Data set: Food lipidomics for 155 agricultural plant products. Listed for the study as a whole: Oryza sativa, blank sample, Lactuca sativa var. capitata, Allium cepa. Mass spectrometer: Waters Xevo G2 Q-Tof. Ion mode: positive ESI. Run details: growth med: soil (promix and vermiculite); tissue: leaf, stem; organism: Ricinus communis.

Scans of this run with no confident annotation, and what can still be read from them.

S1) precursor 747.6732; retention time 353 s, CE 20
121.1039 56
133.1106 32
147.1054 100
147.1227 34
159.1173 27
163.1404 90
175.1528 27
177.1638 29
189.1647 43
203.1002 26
Small ions: 159.1173 C12H15+.

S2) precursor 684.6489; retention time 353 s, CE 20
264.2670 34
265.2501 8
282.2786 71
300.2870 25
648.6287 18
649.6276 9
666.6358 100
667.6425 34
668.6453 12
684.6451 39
Tentatively the lipid Cer 42:0;O4 (C42H85NO5, [M+H]+). Confidence 0.51.
Peaks:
684.6451 C42H86NO5+ precursor
666.6358 C42H84NO4+
648.6287 C42H82NO3+
282.2786 C18H36NO+
264.2670 C18H34N+

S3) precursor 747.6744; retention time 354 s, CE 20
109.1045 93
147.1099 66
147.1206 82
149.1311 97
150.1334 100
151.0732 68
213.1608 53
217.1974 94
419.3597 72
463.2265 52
Unknown.

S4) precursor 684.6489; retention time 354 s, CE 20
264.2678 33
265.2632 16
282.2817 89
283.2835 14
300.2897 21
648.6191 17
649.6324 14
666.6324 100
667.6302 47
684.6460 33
Composition C42H86NO5+; not identified further. A better scan would help confirm this.

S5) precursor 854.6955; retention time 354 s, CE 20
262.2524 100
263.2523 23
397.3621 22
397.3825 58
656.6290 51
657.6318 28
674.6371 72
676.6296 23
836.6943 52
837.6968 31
Losses from the precursor: C6H12O6 to 674.6371.

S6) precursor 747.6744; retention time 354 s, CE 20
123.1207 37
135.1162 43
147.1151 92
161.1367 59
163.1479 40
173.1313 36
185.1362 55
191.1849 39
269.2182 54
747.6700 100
Small ions: 163.1479 C12H19+, 135.1162 C10H15+.

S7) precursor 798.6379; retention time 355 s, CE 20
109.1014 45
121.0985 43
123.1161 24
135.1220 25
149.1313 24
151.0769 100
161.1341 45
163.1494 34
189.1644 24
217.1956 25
Small ions: 123.1161 C9H15+, 109.1014 C8H13+.

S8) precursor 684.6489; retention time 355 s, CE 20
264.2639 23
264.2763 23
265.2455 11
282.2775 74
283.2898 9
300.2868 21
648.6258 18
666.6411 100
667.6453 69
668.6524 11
Ion C42H86NO5+, likely [M+H]+ of C42H85NO5; structure open. Confidence 0.91.
Peaks:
666.6411 C42H84NO4+
648.6258 C42H82NO3+
282.2775 C18H36NO+

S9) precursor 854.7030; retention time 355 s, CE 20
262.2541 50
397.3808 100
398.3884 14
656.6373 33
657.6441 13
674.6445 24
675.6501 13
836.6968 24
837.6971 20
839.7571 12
Ion formula probably C50H96NO9+. Another ion of the same compound would help confirm this. Confidence 0.74.
Peaks:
836.6968 C50H94NO8+
674.6445 C44H84NO3+
657.6441 C44H83NO2+•
656.6373 C44H82NO2+
398.3884 C29H50+•
397.3808 C29H49+
262.2541 C18H32N+

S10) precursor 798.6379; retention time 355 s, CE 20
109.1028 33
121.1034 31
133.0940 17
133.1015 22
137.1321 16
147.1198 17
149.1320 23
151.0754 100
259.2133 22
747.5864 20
Small ions: 149.1320 C11H17+, 137.1321 C10H17+, 133.1015 C10H13+.

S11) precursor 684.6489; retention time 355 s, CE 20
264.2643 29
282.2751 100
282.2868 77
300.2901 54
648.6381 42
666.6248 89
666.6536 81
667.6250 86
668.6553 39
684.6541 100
Composition C42H86NO5+; not identified further. Some main peaks are unassigned, so the spectrum may be mixed.

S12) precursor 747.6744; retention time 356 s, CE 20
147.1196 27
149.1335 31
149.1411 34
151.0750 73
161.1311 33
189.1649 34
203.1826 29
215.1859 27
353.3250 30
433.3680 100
Small ions: 149.1335 C11H17+.

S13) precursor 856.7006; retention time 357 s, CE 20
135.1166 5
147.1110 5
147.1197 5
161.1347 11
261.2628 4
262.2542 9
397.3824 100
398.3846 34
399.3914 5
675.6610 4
[M+NH4]+ of C53H90O7; a weak lead is CCCCCC=CCC=CCCCCCCCC(=O)OCC1OC(OC2CCC3(C)C(=CCC4C3CCC3(C)C(C(C)CCC(CC)C(C)C)CCC43)C2)C(O)C(O)C1O or something close to it. Class: Steroids and steroid derivatives. Confidence 0.62.
Peaks:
675.6610 C45H87O3+
397.3824 C29H49+
262.2542 C18H32N+
135.1166 C10H15+
Candidates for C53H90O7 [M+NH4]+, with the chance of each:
CCCCCC=CCC=CCCCCCCCC(=O)OCC1OC(OC2CCC3(C)C(=CCC4C3CCC3(C)C(C(C)CCC(CC)C(C)C)CCC43)C2)C(O)C(O)C1O: 0.62
CCCCCC=CCC=CCCCCCCCC(=O)OC1C(O)C(CO)OC(OC2CCC3(C)C(=CCC4C3CCC3(C)C(C(C)CCC(CC)C(C)C)CCC43)C2)C1O: 0.09
something else: 0.29

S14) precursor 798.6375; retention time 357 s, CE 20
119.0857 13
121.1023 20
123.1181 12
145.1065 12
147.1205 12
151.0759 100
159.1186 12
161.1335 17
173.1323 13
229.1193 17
Small ions: 173.1323 C13H17+, 161.1335 C12H17+, 119.0857 C9H11+.

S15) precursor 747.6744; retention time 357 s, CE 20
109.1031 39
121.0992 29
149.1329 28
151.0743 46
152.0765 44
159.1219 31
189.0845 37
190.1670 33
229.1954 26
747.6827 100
Small ions: 149.1329 C11H17+.

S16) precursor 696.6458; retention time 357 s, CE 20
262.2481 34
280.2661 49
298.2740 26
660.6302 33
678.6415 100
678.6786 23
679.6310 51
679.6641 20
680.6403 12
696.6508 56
Composition C43H86NO5+; not identified further.

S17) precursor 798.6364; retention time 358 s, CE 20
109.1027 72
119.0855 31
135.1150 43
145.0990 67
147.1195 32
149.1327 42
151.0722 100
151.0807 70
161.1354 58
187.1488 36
Small ions: 149.1327 C11H17+, 119.0855 C9H11+.

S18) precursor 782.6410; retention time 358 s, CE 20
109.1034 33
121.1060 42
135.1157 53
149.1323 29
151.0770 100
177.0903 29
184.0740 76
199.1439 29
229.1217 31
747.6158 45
Small ions: 149.1323 C11H17+.

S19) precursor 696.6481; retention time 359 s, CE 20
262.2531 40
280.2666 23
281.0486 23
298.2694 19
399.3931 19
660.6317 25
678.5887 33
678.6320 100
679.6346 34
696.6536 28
Ion formula probably C43H86NO5+.

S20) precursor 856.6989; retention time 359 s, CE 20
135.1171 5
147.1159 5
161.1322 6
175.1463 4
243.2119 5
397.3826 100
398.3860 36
[M+NH4]+ of C53H90O7; a weak lead is CCCCCC=CCC=CCCCCCCCC(=O)OCC1OC(OC2CCC3(C)C(=CCC4C3CCC3(C)C(C(C)CCC(CC)C(C)C)CCC43)C2)C(O)C(O)C1O or something close to it. Class: Steroids and steroid derivatives. Confidence 0.63.
Peaks:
397.3826 C29H49+
243.2119 C18H27+
161.1322 C12H17+
147.1159 C11H15+
135.1171 C10H15+
Candidates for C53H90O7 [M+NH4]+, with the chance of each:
CCCCCC=CCC=CCCCCCCCC(=O)OCC1OC(OC2CCC3(C)C(=CCC4C3CCC3(C)C(C(C)CCC(CC)C(C)C)CCC43)C2)C(O)C(O)C1O: 0.63
CCCCCC=CCC=CCCCCCCCC(=O)OC1C(O)C(CO)OC(OC2CCC3(C)C(=CCC4C3CCC3(C)C(C(C)CCC(CC)C(C)C)CCC43)C2)C1O: 0.09
something else: 0.28

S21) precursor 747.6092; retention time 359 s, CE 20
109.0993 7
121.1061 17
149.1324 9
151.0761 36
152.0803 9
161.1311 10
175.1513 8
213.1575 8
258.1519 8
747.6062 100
Small ions: 149.1324 C11H17+.

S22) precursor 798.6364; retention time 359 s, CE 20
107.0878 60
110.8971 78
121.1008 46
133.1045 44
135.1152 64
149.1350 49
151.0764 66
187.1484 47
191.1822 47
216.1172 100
Small ions: 151.0764 C9H11O2+.

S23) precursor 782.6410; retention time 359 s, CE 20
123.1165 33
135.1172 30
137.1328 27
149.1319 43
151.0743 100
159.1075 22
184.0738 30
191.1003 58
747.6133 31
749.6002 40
Small ions: 149.1319 C11H17+, 137.1328 C10H17+, 135.1172 C10H15+, 123.1165 C9H15+.

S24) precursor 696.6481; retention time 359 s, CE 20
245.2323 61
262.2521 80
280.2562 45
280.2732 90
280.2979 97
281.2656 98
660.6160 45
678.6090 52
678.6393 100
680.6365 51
Composition C43H86NO5+; not identified further. A better scan would help confirm this.

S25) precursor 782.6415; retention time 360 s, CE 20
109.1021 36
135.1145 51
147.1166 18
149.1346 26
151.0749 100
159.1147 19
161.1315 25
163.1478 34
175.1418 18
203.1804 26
Small ions: 163.1478 C12H19+, 147.1166 C11H15+, 109.1021 C8H13+.

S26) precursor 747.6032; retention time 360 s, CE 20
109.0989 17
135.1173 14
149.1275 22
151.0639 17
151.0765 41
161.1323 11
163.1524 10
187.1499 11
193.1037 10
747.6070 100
Small ions: 161.1323 C12H17+, 149.1275 C6H17N2O2+, 135.1173 C10H15+.

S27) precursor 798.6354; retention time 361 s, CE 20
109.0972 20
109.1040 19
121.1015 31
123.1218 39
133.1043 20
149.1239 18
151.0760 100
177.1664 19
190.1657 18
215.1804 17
Not annotated.

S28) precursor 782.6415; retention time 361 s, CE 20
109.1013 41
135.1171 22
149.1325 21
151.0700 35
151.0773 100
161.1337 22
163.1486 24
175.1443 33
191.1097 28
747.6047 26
Losses from the precursor: H2O + NH3 to 747.6047. Small ions: 163.1486 C12H19+, 149.1325 C11H17+, 135.1171 C10H15+, 109.1013 C8H13+.

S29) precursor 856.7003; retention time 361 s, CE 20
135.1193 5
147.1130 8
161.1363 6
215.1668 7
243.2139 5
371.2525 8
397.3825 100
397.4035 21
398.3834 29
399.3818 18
[M+NH4]+ of C53H90O7; a weak lead is CCCCCC=CCC=CCCCCCCCC(=O)OCC1OC(OC2CCC3(C)C(=CCC4C3CCC3(C)C(C(C)CCC(CC)C(C)C)CCC43)C2)C(O)C(O)C1O or something close to it. Class: Steroids and steroid derivatives. Confidence 0.61.
Peaks:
399.3818 C25H51O3+
397.4035 C26H53O2+
397.3825 C29H49+
Candidates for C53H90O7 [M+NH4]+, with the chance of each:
CCCCCC=CCC=CCCCCCCCC(=O)OCC1OC(OC2CCC3(C)C(=CCC4C3CCC3(C)C(C(C)CCC(CC)C(C)C)CCC43)C2)C(O)C(O)C1O: 0.61
CCCCCC=CCC=CCCCCCCCC(=O)OC1C(O)C(CO)OC(OC2CCC3(C)C(=CCC4C3CCC3(C)C(C(C)CCC(CC)C(C)C)CCC43)C2)C1O: 0.09
something else: 0.30

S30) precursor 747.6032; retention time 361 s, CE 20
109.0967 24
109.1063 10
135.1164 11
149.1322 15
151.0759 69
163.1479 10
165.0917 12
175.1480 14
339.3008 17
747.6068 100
Small ions: 163.1479 C12H19+, 149.1322 C11H17+, 135.1164 C10H15+.

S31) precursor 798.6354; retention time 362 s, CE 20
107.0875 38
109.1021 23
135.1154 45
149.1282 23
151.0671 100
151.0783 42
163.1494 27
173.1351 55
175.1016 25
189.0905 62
Small ions: 149.1282 C6H17N2O2+, 109.1021 C8H13+.

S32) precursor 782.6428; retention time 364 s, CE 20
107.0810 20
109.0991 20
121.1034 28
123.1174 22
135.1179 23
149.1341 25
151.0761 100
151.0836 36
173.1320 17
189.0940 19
Small ions: 173.1320 C13H17+, 135.1179 C10H15+, 123.1174 C9H15+, 107.0810 C3H11N2O2+.

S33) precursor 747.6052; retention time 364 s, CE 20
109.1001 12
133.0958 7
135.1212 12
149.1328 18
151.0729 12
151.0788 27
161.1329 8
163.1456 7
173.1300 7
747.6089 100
Small ions: 161.1329 C12H17+, 149.1328 C11H17+.

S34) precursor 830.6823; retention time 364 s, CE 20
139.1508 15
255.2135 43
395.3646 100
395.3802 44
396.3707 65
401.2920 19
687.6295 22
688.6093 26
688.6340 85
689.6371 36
Composition C51H92NO7+; not identified further. Class: Steroids and steroid derivatives. A better scan would help confirm this. Confidence 0.97.
Peaks:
688.6340 C45H84O4+•
688.6093 C40H82NO7+
687.6295 C45H83O4+
395.3646 C29H47+
